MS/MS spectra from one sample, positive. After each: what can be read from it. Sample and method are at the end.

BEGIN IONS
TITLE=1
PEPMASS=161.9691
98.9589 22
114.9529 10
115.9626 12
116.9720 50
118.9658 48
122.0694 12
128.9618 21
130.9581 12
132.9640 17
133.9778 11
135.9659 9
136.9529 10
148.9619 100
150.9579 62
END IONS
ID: Likely inorganic or metal-containing ion. Elutes at 12.2 min.

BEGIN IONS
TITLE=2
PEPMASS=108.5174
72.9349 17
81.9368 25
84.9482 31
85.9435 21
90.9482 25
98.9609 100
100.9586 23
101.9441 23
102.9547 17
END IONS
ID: Likely inorganic or metal-containing ion. Elutes at 12.2 min.

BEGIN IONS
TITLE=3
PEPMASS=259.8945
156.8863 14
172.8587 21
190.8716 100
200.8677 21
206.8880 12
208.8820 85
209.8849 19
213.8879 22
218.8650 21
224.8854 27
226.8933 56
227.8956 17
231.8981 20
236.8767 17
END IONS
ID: Likely inorganic or metal-containing ion. Elutes at 12.3 min.

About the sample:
Source: Mus musculus
Acquired on: impact
Extract: methanol-water (1:1)
Material: caecum tissue
Health: healthy
Method: C18 RP-UHPLC, Bruker Maxis Impact, positive ESI
Study: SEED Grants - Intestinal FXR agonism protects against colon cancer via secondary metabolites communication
